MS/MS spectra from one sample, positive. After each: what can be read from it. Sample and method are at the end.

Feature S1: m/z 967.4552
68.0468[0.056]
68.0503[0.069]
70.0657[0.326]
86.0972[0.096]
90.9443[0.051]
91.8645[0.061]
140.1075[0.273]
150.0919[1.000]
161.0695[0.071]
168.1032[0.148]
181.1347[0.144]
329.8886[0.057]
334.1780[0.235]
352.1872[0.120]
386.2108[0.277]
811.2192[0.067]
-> Fragments with one fitting formula: 168.1032 C9H14NO2+, 150.0919 C9H12NO+, 86.0972 C5H12N+, 70.0657 C4H8N+, 68.0503 C4H6N+. RT 281 s.

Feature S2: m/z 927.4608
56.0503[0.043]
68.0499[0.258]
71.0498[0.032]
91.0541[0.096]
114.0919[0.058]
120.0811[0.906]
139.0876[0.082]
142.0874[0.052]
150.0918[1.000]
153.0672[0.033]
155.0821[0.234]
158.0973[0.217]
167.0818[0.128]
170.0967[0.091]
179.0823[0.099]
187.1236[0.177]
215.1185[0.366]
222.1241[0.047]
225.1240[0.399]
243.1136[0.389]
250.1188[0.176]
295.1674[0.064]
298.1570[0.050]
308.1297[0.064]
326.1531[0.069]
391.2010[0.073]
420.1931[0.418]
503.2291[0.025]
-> Fragments with one fitting formula: 170.0967 C12H12N+, 158.0973 C11H12N+, 142.0874 C7H12NO2+, 139.0876 C7H11N2O+, 120.0811 C8H10N+, 114.0919 C6H12NO+, 91.0541 C7H7+, 68.0499 C4H6N+. RT 282 s.

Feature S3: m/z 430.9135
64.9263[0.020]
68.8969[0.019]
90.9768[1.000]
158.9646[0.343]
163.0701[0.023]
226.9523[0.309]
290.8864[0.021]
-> Likely inorganic or metal-containing ion. (p = 0.80). RT 667 s.

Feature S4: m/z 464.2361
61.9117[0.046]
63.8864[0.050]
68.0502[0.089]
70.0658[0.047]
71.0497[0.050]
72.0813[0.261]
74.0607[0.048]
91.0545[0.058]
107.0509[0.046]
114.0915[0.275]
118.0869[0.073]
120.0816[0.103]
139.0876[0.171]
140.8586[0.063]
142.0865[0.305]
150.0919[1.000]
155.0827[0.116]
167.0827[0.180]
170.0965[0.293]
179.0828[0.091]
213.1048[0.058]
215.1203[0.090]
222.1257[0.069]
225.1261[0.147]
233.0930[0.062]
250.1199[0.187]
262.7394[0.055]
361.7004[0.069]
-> Fragments with one fitting formula: 170.0965 C12H12N+, 150.0919 C9H12NO+, 139.0876 C7H11N2O+, 120.0816 C8H10N+, 118.0869 C5H12NO2+, 91.0545 C7H7+, 72.0813 C4H10N+, 71.0497 C4H7O+, 68.0502 C4H6N+. RT 282 s.

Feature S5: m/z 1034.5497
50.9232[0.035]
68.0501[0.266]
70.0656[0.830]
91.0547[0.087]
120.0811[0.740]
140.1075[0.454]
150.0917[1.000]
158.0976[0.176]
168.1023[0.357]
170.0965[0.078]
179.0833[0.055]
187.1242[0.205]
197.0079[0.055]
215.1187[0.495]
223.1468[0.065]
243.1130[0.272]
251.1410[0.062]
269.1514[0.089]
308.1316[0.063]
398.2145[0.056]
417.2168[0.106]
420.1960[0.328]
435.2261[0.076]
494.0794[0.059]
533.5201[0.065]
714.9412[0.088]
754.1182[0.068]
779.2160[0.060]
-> Fragments with one fitting formula: 170.0965 C12H12N+, 158.0976 C11H12N+, 140.1075 C8H14NO+, 120.0811 C8H10N+, 91.0547 C7H7+, 70.0656 C4H8N+, 68.0501 C4H6N+. RT 285 s.

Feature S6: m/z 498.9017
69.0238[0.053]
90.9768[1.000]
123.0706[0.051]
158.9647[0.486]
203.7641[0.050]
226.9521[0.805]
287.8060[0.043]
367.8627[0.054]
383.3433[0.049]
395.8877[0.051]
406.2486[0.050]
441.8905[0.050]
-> Probably not a sample metabolite as such: salt cluster ion, C7H3O10F6Na6+. (p = 0.96). RT 668 s.

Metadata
Organism or sample type: Cyanobacteria
MS platform: Q Exactive
Sample: method: Q Exactive positive, data-dependent top 4
Title: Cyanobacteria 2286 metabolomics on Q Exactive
Tags: Cyanobacteria
